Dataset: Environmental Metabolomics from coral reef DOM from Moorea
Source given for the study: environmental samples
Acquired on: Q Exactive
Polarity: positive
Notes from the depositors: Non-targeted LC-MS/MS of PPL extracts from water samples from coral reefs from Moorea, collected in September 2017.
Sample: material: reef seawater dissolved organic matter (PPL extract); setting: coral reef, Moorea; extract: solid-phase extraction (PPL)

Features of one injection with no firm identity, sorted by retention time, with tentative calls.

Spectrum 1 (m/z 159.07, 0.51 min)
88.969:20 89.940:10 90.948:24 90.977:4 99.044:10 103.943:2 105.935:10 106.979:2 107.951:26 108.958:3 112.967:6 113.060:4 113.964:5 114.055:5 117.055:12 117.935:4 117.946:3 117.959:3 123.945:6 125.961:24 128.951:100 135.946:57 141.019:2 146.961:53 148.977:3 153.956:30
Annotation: Reads as inorganic or metal-containing ion.

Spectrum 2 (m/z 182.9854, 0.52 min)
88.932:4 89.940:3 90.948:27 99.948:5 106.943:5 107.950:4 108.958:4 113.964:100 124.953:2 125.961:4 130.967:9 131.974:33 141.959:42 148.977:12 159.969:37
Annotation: Reads as inorganic or metal-containing ion.

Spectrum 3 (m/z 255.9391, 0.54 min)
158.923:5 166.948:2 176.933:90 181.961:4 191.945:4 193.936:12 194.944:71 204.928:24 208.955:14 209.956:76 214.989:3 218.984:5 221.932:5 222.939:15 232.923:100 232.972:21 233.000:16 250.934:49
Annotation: Reads as inorganic or metal-containing ion.

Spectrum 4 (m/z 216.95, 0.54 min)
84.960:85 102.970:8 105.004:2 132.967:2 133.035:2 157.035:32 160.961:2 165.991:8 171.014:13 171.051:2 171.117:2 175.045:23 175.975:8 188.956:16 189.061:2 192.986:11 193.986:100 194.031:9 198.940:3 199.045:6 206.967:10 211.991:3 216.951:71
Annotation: Reads as inorganic or metal-containing ion. A better scan would help confirm this.

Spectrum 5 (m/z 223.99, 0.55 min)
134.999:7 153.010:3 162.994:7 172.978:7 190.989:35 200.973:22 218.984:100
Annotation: Reads as metal adduct ion.

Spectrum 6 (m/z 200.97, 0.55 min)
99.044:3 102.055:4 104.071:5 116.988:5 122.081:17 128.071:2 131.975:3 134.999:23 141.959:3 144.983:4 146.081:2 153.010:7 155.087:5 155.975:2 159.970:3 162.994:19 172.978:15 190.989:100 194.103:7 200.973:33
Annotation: Probably not a sample metabolite as such: iron adduct ion, FeC3H8NO4Na+. A better scan would help confirm this.

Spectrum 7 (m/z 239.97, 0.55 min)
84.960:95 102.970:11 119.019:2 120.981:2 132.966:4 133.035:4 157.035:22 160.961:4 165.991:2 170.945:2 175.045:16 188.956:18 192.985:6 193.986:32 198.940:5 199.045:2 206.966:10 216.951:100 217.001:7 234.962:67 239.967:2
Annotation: Reads as inorganic or metal-containing ion.

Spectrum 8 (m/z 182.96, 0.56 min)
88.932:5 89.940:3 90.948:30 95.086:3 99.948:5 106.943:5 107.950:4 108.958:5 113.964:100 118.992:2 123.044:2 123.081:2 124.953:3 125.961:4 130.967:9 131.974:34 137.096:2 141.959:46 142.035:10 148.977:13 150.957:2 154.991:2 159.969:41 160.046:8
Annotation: Probably not a sample metabolite as such: iron adduct ion, FeC3H3N4O2+.

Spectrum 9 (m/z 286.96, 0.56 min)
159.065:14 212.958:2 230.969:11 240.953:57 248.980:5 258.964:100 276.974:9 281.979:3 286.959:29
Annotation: Reads as inorganic or metal-containing ion.

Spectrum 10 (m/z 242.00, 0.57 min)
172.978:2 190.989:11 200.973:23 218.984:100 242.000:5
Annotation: Reads as inorganic or metal-containing ion.

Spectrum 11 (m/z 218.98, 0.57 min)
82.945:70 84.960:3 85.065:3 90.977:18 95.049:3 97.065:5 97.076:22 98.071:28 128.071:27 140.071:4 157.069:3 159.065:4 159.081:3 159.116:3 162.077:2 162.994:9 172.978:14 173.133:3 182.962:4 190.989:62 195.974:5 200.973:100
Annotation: Reads as inorganic or metal-containing ion. A better scan would help confirm this.

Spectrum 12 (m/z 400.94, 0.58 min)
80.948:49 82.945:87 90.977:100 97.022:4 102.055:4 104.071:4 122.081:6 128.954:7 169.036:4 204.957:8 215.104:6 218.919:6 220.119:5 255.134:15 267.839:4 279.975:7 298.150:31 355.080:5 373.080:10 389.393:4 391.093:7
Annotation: Reads as inorganic or metal-containing ion.

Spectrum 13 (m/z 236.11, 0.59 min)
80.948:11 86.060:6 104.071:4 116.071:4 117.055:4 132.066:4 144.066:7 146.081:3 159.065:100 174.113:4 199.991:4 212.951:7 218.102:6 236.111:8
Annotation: By mass alone: 86.060 C4H8NO+.

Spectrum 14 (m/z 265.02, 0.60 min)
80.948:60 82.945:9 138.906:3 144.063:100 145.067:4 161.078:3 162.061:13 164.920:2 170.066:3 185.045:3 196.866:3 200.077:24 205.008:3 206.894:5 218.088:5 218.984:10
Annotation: Reads as inorganic or metal-containing ion. A better scan would help confirm this.

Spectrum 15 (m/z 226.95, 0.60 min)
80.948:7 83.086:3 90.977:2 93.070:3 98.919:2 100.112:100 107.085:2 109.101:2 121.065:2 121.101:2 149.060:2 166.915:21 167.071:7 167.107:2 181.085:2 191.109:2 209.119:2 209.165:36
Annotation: Reads as inorganic or metal-containing ion. A better scan would help confirm this.

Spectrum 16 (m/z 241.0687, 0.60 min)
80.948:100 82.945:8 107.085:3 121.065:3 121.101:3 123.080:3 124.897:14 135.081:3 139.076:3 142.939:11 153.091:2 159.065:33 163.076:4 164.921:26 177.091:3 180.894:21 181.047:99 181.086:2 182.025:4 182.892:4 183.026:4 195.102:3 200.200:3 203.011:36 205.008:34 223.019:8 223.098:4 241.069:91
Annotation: By mass alone: 159.065 C7H11O4+.

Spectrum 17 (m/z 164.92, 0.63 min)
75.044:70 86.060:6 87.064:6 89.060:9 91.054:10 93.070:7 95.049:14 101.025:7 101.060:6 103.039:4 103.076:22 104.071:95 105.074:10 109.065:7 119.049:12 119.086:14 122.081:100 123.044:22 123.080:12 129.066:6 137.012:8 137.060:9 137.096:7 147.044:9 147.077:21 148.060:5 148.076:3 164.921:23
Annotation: Not annotated.

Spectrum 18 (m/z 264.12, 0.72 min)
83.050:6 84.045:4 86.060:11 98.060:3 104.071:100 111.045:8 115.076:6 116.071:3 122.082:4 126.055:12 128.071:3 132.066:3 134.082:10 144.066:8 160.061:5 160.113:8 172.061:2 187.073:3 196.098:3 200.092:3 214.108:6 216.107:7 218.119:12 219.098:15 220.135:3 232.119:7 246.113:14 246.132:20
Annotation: By mass alone: 160.061 C6H10NO4+, 144.066 C6H10NO3+, 134.082 C5H12NO3+, 126.055 C6H8NO2+, 115.076 C6H11O2+, 111.045 C6H7O2+, 104.071 C4H10NO2+, 86.060 C4H8NO+, 83.050 C5H7O+.

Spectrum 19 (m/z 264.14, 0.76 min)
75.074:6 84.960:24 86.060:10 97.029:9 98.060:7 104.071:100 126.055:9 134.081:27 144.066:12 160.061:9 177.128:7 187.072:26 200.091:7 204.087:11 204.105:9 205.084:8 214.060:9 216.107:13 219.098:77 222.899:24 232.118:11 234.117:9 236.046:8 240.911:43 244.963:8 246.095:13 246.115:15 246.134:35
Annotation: By mass alone: 98.060 C5H8NO+, 86.060 C4H8NO+.
